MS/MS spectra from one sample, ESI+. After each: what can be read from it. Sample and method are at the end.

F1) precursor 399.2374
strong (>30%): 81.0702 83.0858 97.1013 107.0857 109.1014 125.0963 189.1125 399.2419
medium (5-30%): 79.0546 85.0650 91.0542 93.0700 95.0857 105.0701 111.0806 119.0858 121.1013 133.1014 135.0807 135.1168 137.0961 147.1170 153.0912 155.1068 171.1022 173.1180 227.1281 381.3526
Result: Formula candidates: C21H35O7+ (score 0.78, explains 100%). Assuming C21H35O7+: fragments: 227.1281 C12H19O4+, 189.1125 C9H17O4+, 173.1180 C9H17O3+, 171.1022 C9H15O3+, 155.1068 C9H15O2+, 153.0912 C9H13O2+, 147.1170 C11H15+, 137.0961 C9H13O+, 135.1168 C10H15+, 135.0807 C9H11O+, 133.1014 C10H13+, 125.0963 C8H13O+, 121.1013 C9H13+, 119.0858 C9H11+, 111.0806 C7H11O+, 109.1014 C8H13+, 107.0857 C8H11+, 105.0701 C8H9+, 97.1013 C7H13+, 95.0857 C7H11+, 93.0700 C7H9+, 91.0542 C7H7+, 85.0650 C5H9O+, 83.0858 C6H11+, 81.0702 C6H9+, 79.0546 C6H7+. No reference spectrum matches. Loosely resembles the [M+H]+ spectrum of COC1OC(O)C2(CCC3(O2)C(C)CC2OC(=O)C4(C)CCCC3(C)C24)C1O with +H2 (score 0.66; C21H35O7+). RT 12.0 min.

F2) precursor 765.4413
strong (>30%): 765.4412 [C39H66NaO13+ precursor]
medium (5-30%): 97.1013 [C7H13+] 125.0963 [C8H13O+] 189.1122 [C9H17O4+] 211.0950 [C9H16NaO4+] 227.1284 [C12H19O4+] 351.2154 [C18H32NaO5+] 437.2141 [C21H34NaO8+] 577.3367
weak (<5%): 79.0545 [C6H7+] 81.0702 [C6H9+] 83.0857 [C6H11+] 91.0545 [C7H7+] 93.0701 [C7H9+] 95.0492 [C6H7O+] 95.0856 [C7H11+] 107.0857 [C8H11+] 109.1013 [C8H13+] 111.0807 [C7H11O+] 119.0858 [C9H11+] 121.1016 [C9H13+] 123.0807 [C8H11O+] 133.1014 [C10H13+] 153.0912 [C9H13O2+] 293.2119 [C18H29O3+] 421.2224 [C23H33O7+] 447.3493 [C28H47O4+] 747.4289 [C39H64NaO12+ (loss of H2O)]
Result: C39H66NaO13+; most likely C39H66O13 as [M+Na]+. No structure assigned. Confidence 0.79. RT 11.8 min.

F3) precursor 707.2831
strong (>30%): 365.1367 [C20H22NaO5+]
Result: Tentative composition C40H44NaO10+. Confidence 0.90. RT 12.4 min.

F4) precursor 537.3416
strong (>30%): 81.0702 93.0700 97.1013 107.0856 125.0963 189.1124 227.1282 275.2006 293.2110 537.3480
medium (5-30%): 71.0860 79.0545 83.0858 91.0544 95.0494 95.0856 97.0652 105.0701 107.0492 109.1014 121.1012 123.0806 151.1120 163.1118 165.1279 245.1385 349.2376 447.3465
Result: Formula candidates: C30H49O8+ (score 0.86, explains 100%). The first would be C30H48O8 as [M+H]+. Assuming C30H49O8+: peaks explained: 447.3465 C28H47O4+, 349.2376 C21H33O4+, 293.2110 C18H29O3+, 275.2006 C18H27O2+, 245.1385 C12H21O5+, 227.1282 C12H19O4+, 189.1124 C9H17O4+, 165.1279 C11H17O+, 163.1118 C11H15O+, 151.1120 C10H15O+, 125.0963 C8H13O+, 123.0806 C8H11O+, 121.1012 C9H13+, 109.1014 C8H13+, 107.0856 C8H11+, 107.0492 C7H7O+, 105.0701 C8H9+, 97.1013 C7H13+, 97.0652 C6H9O+, 95.0856 C7H11+, 95.0494 C6H7O+, 93.0700 C7H9+, 91.0544 C7H7+, 83.0858 C6H11+, 81.0702 C6H9+, 79.0545 C6H7+, 71.0860 C5H11+. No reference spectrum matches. RT 12.2 min.

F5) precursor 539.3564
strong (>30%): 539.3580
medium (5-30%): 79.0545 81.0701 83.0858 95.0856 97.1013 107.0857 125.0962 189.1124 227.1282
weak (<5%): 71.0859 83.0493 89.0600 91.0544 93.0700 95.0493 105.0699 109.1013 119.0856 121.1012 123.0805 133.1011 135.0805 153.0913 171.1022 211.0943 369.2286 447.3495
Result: Formula candidates: C30H51O8+ (score 0.64, explains 96%); C28H52NaO8+ (score 0.15, explains 100%); C25H51N2O10+ (score 0.12, explains 93%). Assuming C30H51O8+: fragments: 447.3495 C28H47O4+, 369.2286 C20H33O6+, 227.1282 C12H19O4+, 189.1124 C9H17O4+, 171.1022 C9H15O3+, 153.0913 C9H13O2+, 135.0805 C9H11O+, 133.1011 C10H13+, 125.0962 C8H13O+, 123.0805 C8H11O+, 121.1012 C9H13+, 119.0856 C9H11+, 109.1013 C8H13+, 107.0857 C8H11+, 105.0699 C8H9+, 97.1013 C7H13+, 95.0856 C7H11+, 95.0493 C6H7O+, 93.0700 C7H9+, 91.0544 C7H7+, 83.0858 C6H11+, 83.0493 C5H7O+, 81.0701 C6H9+, 79.0545 C6H7+, 71.0859 C5H11+. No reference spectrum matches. RT 12.6 min.

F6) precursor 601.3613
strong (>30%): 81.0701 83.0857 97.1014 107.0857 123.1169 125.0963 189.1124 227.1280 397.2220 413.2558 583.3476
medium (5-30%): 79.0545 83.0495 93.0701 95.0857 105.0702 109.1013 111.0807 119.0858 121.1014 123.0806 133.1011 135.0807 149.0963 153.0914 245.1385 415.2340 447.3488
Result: By mass alone: 149.0963 C10H13O+, 135.0807 C9H11O+, 133.1011 C10H13+, 125.0963 C8H13O+, 123.1169 C9H15+, 123.0806 C8H11O+, 121.1014 C9H13+, 119.0858 C9H11+, 111.0807 C7H11O+, 109.1013 C8H13+, 107.0857 C8H11+, 105.0702 C8H9+, 97.1014 C7H13+, 95.0857 C7H11+, 93.0701 C7H9+, 83.0857 C6H11+, 83.0495 C5H7O+, 81.0701 C6H9+, 79.0545 C6H7+. Formula candidates: C30H54N2O8P+ (score 0.12, explains 96%). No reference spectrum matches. RT 11.6 min.

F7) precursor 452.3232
strong (>30%): 89.0599 [C4H9O2+] 145.1225 [C8H17O2+] 155.0705 [C8H11O3+] 163.1332 [C8H19O3+] 317.1961
medium (5-30%): 79.0545 [C6H7+] 81.0701 [C6H9+] 83.0495 [C5H7O+] 83.0857 [C6H11+] 93.0700 [C7H9+] 95.0856 [C7H11+] 101.0961 [C6H13O+] 107.0704 [C4H11O3+] 107.0858 [C8H11+] 109.1012 [C8H13+] 111.0441 [C6H7O2+] 113.0598 [C6H9O2+] 121.1012 [C9H13+] 129.0548 [C6H9O3+] 157.0862 [C8H13O3+] 173.0813 [C8H13O4+] 217.1075 [C10H17O5+] 255.1596 261.1333 273.1691 434.3626 447.3464 452.3232 [C22H46NO8+ precursor]
Result: Tentatively Bis[2-(2-butoxyethoxy)ethyl] hexandioate, CCCCOCCOCCOC(=O)CCCCC(=O)OCCOCCOCCCC (C22H42O8, [M+NH4]+). Confidence 0.69. RT 12.2 min.
Structure candidates for C22H42O8 [M+NH4]+, most likely first: Bis[2-(2-butoxyethoxy)ethyl] hexandioate, CCCCOCCOCCOC(=O)CCCCC(=O)OCCOCCOCCCC, p=0.69 | bis[2-(2-butoxyethoxy)ethyl] 2-propylpropanedioate, CCCCOCCOCCOC(=O)C(CCC)C(=O)OCCOCCOCCCC, p=0.03 | other, p=0.28

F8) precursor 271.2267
strong (>30%): 71.0860 [C5H11+] 81.0702 [C6H9+ (loss of C10H22O3)] 83.0857 [C6H11+ (loss of C10H20O3)] 93.0701 [C7H9+ (loss of C9H22O3)] 95.0857 [C7H11+ (loss of C9H20O3)] 97.1014 [C7H13+ (loss of C9H18O3)] 99.0807 [C6H11O+ (loss of C10H20O2)] 105.0701 [C8H9+ (loss of C8H22O3)] 107.0858 [C8H11+ (loss of C8H20O3)] 109.1013 [C8H13+ (loss of C8H18O3)] 123.0079 133.1013 [C10H13+ (loss of C6H18O3)] 141.0184 159.0296 187.0241
medium (5-30%): 79.0547 [C6H7+ (loss of C10H24O3)] 85.0288 [C4H5O2+ (loss of C12H26O)] 91.0543 [C7H7+ (loss of C9H24O3)] 97.0286 [C5H5O2+ (loss of C11H26O)] 113.0233 119.0858 [C9H11+ (loss of C7H20O3)] 121.1015 [C9H13+ (loss of C7H18O3)] 123.0808 [C8H11O+ (loss of C8H20O2)] 145.1017 [C11H13+ (loss of C5H18O3)] 147.1171 [C11H15+ (loss of C5H16O3)] 159.1172 217.1960 [C16H25+ (loss of 3 H2O)] 271.2289 [C16H31O3+ precursor]
Result: Tentative composition C16H31O3+. Confidence 0.83. RT 12.4 min.

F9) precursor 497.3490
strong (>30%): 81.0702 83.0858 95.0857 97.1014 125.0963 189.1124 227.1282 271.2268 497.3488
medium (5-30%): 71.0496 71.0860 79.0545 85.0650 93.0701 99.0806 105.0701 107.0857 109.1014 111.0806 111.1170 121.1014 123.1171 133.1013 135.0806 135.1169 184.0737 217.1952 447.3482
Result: By mass alone: 135.1169 C10H15+, 135.0806 C9H11O+, 133.1013 C10H13+, 125.0963 C8H13O+, 123.1171 C9H15+, 121.1014 C9H13+, 111.1170 C8H15+, 111.0806 C7H11O+, 109.1014 C8H13+, 107.0857 C8H11+, 105.0701 C8H9+, 99.0806 C6H11O+, 97.1014 C7H13+, 95.0857 C7H11+, 93.0701 C7H9+, 85.0650 C5H9O+, 83.0858 C6H11+, 81.0702 C6H9+, 79.0545 C6H7+, 71.0860 C5H11+, 71.0496 C4H7O+. Formula candidates: C28H49O7+ (score 0.48, explains 100%). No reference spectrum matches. RT 12.7 min.

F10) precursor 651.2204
strong (>30%): 337.1049 [C18H18NaO5+]
medium (5-30%): 79.0545 [C6H7+] 81.0703 [C6H9+] 83.0858 [C6H11+] 93.0701 [C7H9+] 95.0493 [C6H7O+] 95.0856 [C7H11+] 97.1013 [C7H13+] 105.0703 [C8H9+] 107.0856 [C8H11+] 109.0649 [C7H9O+] 109.1014 [C8H13+] 125.0963 [C8H13O+] 133.1015 [C10H13+] 149.0963 [C10H13O+] 189.1127 [C9H17O4+] 193.1204 [C10H18NaO2+] 227.1275 [C12H19O4+]
weak (<5%): 91.0545 [C7H7+] 97.0650 [C6H9O+] 111.0806 [C7H11O+] 119.0859 121.1012 123.0804 137.0969 191.1054 275.1999 447.3494
Result: Tentative composition C36H36NaO10+. Confidence 0.56. RT 11.7 min.

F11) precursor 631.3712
strong (>30%): 83.0857 [C6H11+] 97.1013 [C7H13+] 107.0856 [C8H11+] 125.0963 [C8H13O+] 189.1125 [C9H17O4+] 227.1281 [C12H19O4+] 397.2228 [C21H33O7+] 443.2653 [C23H39O8+ (loss of C9H16O4)]
medium (5-30%): 79.0545 [C6H7+] 81.0701 [C6H9+] 93.0701 [C7H9+] 95.0492 [C6H7O+] 95.0856 [C7H11+] 109.0650 [C7H9O+] 109.1013 [C8H13+] 111.0804 [C7H11O+] 119.0858 [C9H11+] 121.1014 [C9H13+] 123.0805 [C8H11O+] 133.1015 [C10H13+] 135.0808 [C9H11O+] 153.0914 [C9H13O2+] 171.1026 [C9H15O3+] 217.1433 [C11H21O4+] 245.1373 415.2345 [C21H35O8+] 447.3473 [C28H47O4+ (loss of C4H8O8)] 613.3541
Result: C32H55O12+; most likely C32H54O12 as [M+H]+. No structure assigned. Confidence 0.80. RT 12.1 min.

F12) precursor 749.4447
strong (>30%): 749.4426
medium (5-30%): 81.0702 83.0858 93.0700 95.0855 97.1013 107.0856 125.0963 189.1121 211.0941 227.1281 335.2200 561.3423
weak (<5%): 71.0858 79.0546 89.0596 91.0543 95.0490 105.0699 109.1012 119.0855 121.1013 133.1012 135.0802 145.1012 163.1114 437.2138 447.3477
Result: By mass alone: 145.1012 C11H13+, 133.1012 C10H13+, 125.0963 C8H13O+, 121.1013 C9H13+, 119.0855 C9H11+, 109.1012 C8H13+, 107.0856 C8H11+, 105.0699 C8H9+, 97.1013 C7H13+, 95.0855 C7H11+, 95.0490 C6H7O+, 93.0700 C7H9+, 91.0543 C7H7+, 89.0596 C4H9O2+, 83.0858 C6H11+, 81.0702 C6H9+, 79.0546 C6H7+, 71.0858 C5H11+. Commonly read as 91.0543 (benzyl or tropylium), 89.0596 (polyethylene glycol unit), though other structures fit. Formula candidates: C39H66NaO12+ (score 0.46, explains 100%). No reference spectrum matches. RT 12.8 min.

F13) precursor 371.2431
strong (>30%): 83.0858 [C6H11+] 97.1013 [C7H13+] 125.0962 [C8H13O+] 127.1118 [C8H15O+] 189.1124 [C9H17O4+ (loss of C11H18O2)] 371.2439 [C20H35O6+ precursor]
medium (5-30%): 79.0544 [C6H7+] 81.0701 [C6H9+] 93.0699 [C7H9+] 105.0338 [C7H5O+] 107.0857 [C8H11+] 109.1013 [C8H13+] 135.0806 [C9H11O+] 143.1070 [C8H15O2+] 149.0600 [C9H9O2+] 153.0911 [C9H13O2+] 171.1012 [C9H15O3+] 227.1280 [C12H19O4+ (loss of C8H16O2)] 245.0698
weak (<5%): 227.0584
Result: Tentative composition C20H35O6+. Confidence 0.88. RT 11.6 min.

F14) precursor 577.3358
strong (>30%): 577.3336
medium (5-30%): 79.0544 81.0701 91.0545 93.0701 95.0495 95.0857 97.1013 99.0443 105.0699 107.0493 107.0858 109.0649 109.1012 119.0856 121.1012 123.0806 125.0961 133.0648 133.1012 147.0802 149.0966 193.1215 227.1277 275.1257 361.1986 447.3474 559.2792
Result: By mass alone: 149.0966 C10H13O+, 133.1012 C10H13+, 125.0961 C8H13O+, 123.0806 C8H11O+, 121.1012 C9H13+, 119.0856 C9H11+, 109.1012 C8H13+, 109.0649 C7H9O+, 107.0858 C8H11+, 107.0493 C7H7O+, 105.0699 C8H9+, 99.0443 C5H7O2+, 97.1013 C7H13+, 95.0857 C7H11+, 95.0495 C6H7O+, 93.0701 C7H9+, 91.0545 C7H7+, 81.0701 C6H9+, 79.0544 C6H7+. Commonly read as 91.0545 (benzyl or tropylium), though other structures fit. Formula candidates: C30H50NaO9+ (score 0.24, explains 95%). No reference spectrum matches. RT 12.0 min.

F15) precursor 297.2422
strong (>30%): 79.0545 [C6H7+] 81.0702 [C6H9+] 83.0858 [C6H11+] 93.0701 [C7H9+] 95.0857 [C7H11+] 107.0856 [C8H11+ (loss of C10H22O3)] 109.1014 [C8H13+ (loss of C10H20O3)] 121.1014 [C9H13+ (loss of C9H20O3)] 135.1169 [C10H15+ (loss of C8H18O3)] 261.2213 [C18H29O+ (loss of 2 H2O)] 279.2315 [C18H31O2+ (loss of H2O)]
medium (5-30%): 71.0859 [C5H11+] 91.0544 [C7H7+] 97.0649 [C6H9O+] 97.1014 [C7H13+] 105.0700 [C8H9+ (loss of C10H24O3)] 109.0650 [C7H9O+ (loss of C11H24O2)] 111.0806 [C7H11O+ (loss of C11H22O2)] 119.0857 [C9H11+ (loss of C9H22O3)] 123.1171 [C9H15+ (loss of C9H18O3)] 125.0964 [C8H13O+ (loss of C10H20O2)] 127.1119 [C8H15O+ (loss of C10H18O2)] 133.1015 [C10H13+ (loss of C8H20O3)] 135.0806 [C9H11O+ (loss of C9H22O2)] 145.1016 [C11H13+ (loss of C7H20O3)] 149.0963 [C10H13O+ (loss of C8H20O2)] 153.0912 [C9H13O2+ (loss of C9H20O)] 159.1169 [C12H15+ (loss of C6H18O3)]
Result: Tentatively the lipid FA 18:2;O (C18H32O3, [M+H]+). Confidence 0.54. RT 11.8 min.

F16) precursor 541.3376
strong (>30%): 83.0857 [C6H11+] 97.1013 [C7H13+] 107.0857 [C8H11+] 125.0963 [C8H13O+] 189.1124 [C9H17O4+] 227.1282 [C12H19O4+] 541.3387 [C29H49O9+ precursor]
medium (5-30%): 79.0545 [C6H7+] 81.0701 [C6H9+] 93.0701 [C7H9+] 95.0856 [C7H11+] 109.1013 [C8H13+] 111.0806 [C7H11O+] 127.1119 [C8H15O+] 135.0807 [C9H11O+] 143.1070 [C8H15O2+] 153.0912 [C9H13O2+] 171.1017 [C9H15O3+] 245.1384 [C12H21O5+] 353.2332 [C20H33O5+ (loss of C9H16O4)] 371.2434 [C20H35O6+ (loss of C9H14O3)] 397.2227 [C21H33O7+ (loss of C8H16O2)] 447.3472
weak (<5%): 83.0495 [C5H7O+] 85.0652 [C5H9O+] 91.0544 121.1014 379.2118
Result: Tentative composition C29H49O9+. Confidence 0.59. RT 12.6 min.

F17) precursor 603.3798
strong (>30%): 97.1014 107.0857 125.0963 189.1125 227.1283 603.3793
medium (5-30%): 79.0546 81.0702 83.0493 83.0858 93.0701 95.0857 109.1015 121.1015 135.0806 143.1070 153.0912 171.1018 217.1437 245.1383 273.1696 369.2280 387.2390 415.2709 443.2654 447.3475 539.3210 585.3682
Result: Losses from the precursor: H2O to 585.3682. By mass alone: 171.1018 C9H15O3+, 143.1070 C8H15O2+, 135.0806 C9H11O+, 125.0963 C8H13O+, 121.1015 C9H13+, 109.1015 C8H13+, 107.0857 C8H11+, 97.1014 C7H13+, 95.0857 C7H11+, 93.0701 C7H9+, 83.0858 C6H11+, 83.0493 C5H7O+, 81.0702 C6H9+, 79.0546 C6H7+. No confident formula. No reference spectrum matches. RT 12.1 min.

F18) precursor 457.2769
strong (>30%): 457.2776 [C22H42NaO8+ precursor]
medium (5-30%): 71.0859 [C5H11+] 79.0545 [C6H7+] 81.0701 [C6H9+] 83.0858 [C6H11+] 93.0700 [C7H9+] 95.0857 [C7H11+] 97.1013 [C7H13+] 99.0806 [C6H11O+] 107.0856 [C8H11+] 109.1013 [C8H13+] 125.0962 [C8H13O+] 163.1119 [C11H15O+] 223.1327 [C13H19O3+]
weak (<5%): 91.0544 [C7H7+] 97.0651 [C6H9O+] 105.0701 [C8H9+] 119.0855 [C9H11+] 121.1013 [C9H13+] 123.0807 [C8H11O+] 133.1014 [C10H13+] 135.1171 [C10H15+] 143.1070 [C8H15O2+] 145.1014 [C11H13+] 147.1172 [C11H15+] 159.1173 [C12H15+] 205.1226 [C13H17O2+] 447.3481
Result: Tentatively Bis[2-(2-butoxyethoxy)ethyl] hexandioate, CCCCOCCOCCOC(=O)CCCCC(=O)OCCOCCOCCCC (C22H42O8, [M+Na]+). Another ion of the same compound would help confirm this. Confidence 0.65. RT 12.2 min.

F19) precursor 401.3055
strong (>30%): 187.0240 401.3066 [C26H41O3+ precursor]
medium (5-30%): 81.0701 [C6H9+] 83.0858 [C6H11+] 93.0700 [C7H9+] 95.0857 [C7H11+] 97.1014 [C7H13+] 105.0700 [C8H9+] 107.0857 [C8H11+] 109.1013 [C8H13+] 113.0963 [C7H13O+] 119.0857 [C9H11+] 121.1014 [C9H13+] 123.0078 133.1014 [C10H13+] 135.1169 [C10H15+] 141.0184 145.1014 [C11H13+] 147.1171 [C11H15+] 157.1013 [C12H13+] 159.1170 [C12H15+] 169.0134 175.1122 [C12H15O+] 189.1640 [C14H21+] 197.0084 303.1376 365.2843 [C26H37O+ (loss of 2 H2O)] 383.2952 [C26H39O2+ (loss of H2O)]
Result: Tentative composition C26H41O3+. Confidence 0.86. RT 12.6 min.
Structure candidates for C26H40O3 [M+H]+, most likely first: Inecalcitol, CC(CC#CC(C)(C)O)C1CCC2C(=CC=C3CC(O)CC(O)C3)CCCC21C, p=0.17 | other, p=0.83

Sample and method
Organism or sample type: Solanum lycopersicum
Instrument: Q Exactive
Sample: method: Scherzo column, positive ESI, Q Exactive; material: Seed; extract: methanol-water (1:1)
Data set: Tomato Endophyte Positive Mode
